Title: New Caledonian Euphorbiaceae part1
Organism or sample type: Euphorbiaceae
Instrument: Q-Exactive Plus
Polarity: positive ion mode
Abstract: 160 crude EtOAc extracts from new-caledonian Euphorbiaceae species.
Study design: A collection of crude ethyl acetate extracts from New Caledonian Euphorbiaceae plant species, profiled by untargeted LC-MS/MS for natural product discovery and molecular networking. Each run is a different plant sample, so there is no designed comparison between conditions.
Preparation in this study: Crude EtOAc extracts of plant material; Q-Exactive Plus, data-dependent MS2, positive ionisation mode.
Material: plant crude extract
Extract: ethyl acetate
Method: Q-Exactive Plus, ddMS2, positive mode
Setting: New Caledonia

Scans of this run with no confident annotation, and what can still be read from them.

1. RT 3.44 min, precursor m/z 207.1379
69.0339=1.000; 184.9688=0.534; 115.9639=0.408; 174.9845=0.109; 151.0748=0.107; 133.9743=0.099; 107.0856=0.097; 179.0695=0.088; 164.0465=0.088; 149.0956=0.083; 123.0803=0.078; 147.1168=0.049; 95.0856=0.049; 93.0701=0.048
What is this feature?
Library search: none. No confident formula. By mass alone: 123.0803 C8H11O+, 107.0856 C8H11+, 69.0339 C4H5O+.

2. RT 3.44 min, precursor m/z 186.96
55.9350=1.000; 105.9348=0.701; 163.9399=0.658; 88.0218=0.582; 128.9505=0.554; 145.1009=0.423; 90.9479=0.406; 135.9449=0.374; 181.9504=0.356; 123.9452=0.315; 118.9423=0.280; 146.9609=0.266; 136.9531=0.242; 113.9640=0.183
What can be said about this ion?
Likely inorganic or metal-containing ion. Confidence 0.80.

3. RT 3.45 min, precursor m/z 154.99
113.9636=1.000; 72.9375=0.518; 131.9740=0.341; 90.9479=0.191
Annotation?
Likely inorganic or metal-containing ion. Confidence 0.80.

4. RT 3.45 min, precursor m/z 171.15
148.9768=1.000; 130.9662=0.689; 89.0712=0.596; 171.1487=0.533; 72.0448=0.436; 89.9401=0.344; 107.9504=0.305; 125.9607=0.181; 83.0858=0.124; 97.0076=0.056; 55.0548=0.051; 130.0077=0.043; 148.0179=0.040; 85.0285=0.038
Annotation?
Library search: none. No confident formula. By mass alone: 89.0712 C3H9N2O+, 83.0858 C6H11+, 72.0448 C3H6NO+.

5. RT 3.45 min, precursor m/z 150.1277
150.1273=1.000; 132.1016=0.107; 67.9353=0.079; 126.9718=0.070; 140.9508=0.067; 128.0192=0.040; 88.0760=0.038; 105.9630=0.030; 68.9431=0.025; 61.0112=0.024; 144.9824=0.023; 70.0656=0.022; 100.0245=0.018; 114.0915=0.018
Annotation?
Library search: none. No confident formula. By mass alone: 70.0656 C4H8N+. Often a marker: 70.0656 (proline immonium); isomers are possible.

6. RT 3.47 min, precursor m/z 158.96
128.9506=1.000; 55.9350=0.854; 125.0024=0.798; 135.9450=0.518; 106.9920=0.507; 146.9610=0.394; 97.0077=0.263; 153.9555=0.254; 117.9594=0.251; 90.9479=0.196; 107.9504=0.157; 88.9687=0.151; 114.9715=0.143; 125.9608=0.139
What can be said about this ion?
Likely inorganic or metal-containing ion. Confidence 0.80.

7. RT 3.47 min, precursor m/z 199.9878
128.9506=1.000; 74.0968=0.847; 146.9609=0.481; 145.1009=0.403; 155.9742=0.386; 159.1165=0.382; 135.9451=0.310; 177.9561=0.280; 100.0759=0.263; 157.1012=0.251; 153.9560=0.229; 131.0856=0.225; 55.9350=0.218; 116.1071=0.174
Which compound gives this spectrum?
Probably not a sample metabolite as such: iron adduct ion, FeC5H8N2O3+. Confidence 0.96.

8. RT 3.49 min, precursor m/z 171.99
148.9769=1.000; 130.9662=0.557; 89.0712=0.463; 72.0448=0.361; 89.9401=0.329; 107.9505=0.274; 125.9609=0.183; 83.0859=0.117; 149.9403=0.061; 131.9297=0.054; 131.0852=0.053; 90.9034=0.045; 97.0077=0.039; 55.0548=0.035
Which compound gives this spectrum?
Likely inorganic or metal-containing ion. Confidence 0.80.

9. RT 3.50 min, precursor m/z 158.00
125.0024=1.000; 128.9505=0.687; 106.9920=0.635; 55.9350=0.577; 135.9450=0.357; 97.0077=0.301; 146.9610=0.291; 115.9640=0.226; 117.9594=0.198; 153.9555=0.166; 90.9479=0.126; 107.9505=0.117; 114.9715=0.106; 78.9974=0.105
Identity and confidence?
Likely inorganic or metal-containing ion. Confidence 0.80.

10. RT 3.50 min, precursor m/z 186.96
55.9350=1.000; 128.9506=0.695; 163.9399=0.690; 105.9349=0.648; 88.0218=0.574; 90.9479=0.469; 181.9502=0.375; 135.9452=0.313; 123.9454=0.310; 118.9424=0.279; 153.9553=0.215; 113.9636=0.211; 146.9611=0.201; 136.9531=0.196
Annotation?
Likely inorganic or metal-containing ion. Confidence 0.80.

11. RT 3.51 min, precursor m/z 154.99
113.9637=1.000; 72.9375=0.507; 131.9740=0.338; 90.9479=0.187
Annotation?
Likely inorganic or metal-containing ion. Confidence 0.80.

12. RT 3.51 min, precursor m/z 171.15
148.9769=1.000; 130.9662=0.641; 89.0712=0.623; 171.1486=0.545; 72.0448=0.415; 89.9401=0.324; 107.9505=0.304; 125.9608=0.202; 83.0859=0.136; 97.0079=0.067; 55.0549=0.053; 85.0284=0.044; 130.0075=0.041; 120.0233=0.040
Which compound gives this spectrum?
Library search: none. No confident formula. By mass alone: 89.0712 C3H9N2O+, 83.0859 C6H11+, 72.0448 C3H6NO+.

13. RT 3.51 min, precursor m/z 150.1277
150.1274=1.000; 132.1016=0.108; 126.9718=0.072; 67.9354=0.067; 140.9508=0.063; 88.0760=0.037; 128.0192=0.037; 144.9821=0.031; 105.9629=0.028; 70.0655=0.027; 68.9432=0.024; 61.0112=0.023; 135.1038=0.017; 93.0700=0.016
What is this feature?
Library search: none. No confident formula. By mass alone: 93.0700 C7H9+, 70.0655 C4H8N+. Often a marker: 70.0655 (proline immonium); isomers are possible.

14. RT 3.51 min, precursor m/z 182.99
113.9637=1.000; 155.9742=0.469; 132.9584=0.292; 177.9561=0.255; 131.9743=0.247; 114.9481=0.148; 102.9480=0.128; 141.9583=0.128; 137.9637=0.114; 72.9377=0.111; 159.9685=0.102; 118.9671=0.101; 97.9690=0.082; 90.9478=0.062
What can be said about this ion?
Likely inorganic or metal-containing ion. Confidence 0.80.

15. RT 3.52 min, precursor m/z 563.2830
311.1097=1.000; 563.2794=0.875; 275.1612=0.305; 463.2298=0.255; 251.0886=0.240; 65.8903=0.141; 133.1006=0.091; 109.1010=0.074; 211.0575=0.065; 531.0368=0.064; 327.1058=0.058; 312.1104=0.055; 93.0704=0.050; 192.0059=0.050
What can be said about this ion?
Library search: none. No confident formula. By mass alone: 109.1010 C8H13+, 93.0704 C7H9+.
